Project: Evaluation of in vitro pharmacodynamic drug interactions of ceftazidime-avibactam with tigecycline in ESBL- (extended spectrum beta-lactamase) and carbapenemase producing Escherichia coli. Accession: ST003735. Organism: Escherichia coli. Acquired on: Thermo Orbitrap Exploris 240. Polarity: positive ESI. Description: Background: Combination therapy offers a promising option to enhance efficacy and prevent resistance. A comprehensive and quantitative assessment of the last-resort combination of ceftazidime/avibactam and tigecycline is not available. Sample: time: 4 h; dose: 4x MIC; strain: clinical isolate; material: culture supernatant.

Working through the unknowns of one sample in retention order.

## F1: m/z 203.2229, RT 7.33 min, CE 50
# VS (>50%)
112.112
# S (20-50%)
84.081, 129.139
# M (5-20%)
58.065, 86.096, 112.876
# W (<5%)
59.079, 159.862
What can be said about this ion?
Likely Spermine, NCCCNCCCCNCCCN (C10H26N4, [M+H]+). Class: Organonitrogen compounds. Estimated probability 0.71.
Chance of each structure for C10H26N4 [M+H]+: Spermine, NCCCNCCCCNCCCN: 0.71; not listed: 0.29
Peak assignments: 129.139 = C7H17N2+; 86.096 = C5H12N+; 84.081 = C5H10N+; 58.065 = C3H8N+

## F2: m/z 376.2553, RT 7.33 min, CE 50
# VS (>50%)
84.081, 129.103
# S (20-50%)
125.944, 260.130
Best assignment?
C16H34N5O5+; most likely C16H33N5O5 as [M+H]+. No structure assigned. Class: Polypeptides. A better scan would help confirm this. Estimated probability 0.93.
Chance of each structure for C16H33N5O5 [M+H]+: lysylthreonyllysine, CC(O)C(NC(=O)C(N)CCCCN)C(=O)NC(CCCCN)C(=O)O: 0.19; threonyllysyllysine, CC(O)C(N)C(=O)NC(CCCCN)C(=O)NC(CCCCN)C(=O)O: 0.06; not listed: 0.75
Peak assignments: 129.103 = C6H13N2O+; 84.081 = C5H10N+

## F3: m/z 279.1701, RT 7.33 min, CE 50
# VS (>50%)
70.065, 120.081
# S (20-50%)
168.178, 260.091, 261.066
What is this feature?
Tentative composition C15H23N2O3+. Estimated probability 0.73.
Peak assignments: 120.081 = C8H10N+; 70.065 = C4H8N+

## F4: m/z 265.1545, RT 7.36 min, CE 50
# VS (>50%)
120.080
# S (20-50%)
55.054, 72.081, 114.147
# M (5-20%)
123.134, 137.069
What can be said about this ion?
[M+H]+ of C14H20N2O3; probably Phenylalanylvaline, CC(C)C(NC(=O)C(N)Cc1ccccc1)C(=O)O or a near isomer. Estimated probability 0.75.
Chance of each structure for C14H20N2O3 [M+H]+: Phenylalanylvaline, CC(C)C(NC(=O)C(N)Cc1ccccc1)C(=O)O: 0.75; not listed: 0.25
Peak assignments: 120.080 = C8H10N+; 72.081 = C4H10N+; 55.054 = C4H7+

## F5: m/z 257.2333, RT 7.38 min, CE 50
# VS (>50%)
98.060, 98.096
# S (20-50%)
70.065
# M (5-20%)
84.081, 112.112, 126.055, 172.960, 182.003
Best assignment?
Tentative formulas, best first: C13H29N4O+ (score 0.71, explains 76%). The first would be C13H28N4O as [M+H]+. Assuming C13H29N4O+: fragment formulas: 112.112 C7H14N+, 98.096 C6H12N+, 98.060 C5H8NO+, 84.081 C5H10N+, 70.065 C4H8N+. The spectrum may be mixed.

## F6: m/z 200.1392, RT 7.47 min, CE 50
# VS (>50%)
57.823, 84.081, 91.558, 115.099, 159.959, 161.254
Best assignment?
Ion formula C9H18N3O2+; adduct and structure open. A better scan would help confirm this. Some main peaks are unassigned, so the spectrum may be mixed.

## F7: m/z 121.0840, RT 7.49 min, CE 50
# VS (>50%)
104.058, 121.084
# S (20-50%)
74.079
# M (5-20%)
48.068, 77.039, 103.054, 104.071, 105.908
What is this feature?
Ion formula C8H10N+; adduct and structure open. The selected precursor is its M+1 isotope peak. The spectrum may be mixed.

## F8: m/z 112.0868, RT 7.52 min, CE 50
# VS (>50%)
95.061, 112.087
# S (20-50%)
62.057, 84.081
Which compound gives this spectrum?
C5H10N3+; most likely C5H9N3 as [M+H]+. No structure assigned. Estimated probability 0.80.
Chance of each structure for C5H9N3 [M+H]+: Betazole, NCCc1ccn[nH]1: 0.26; not listed: 0.74
Peak assignments: 112.087 = C5H10N3+ (precursor); 95.061 = C5H7N2+
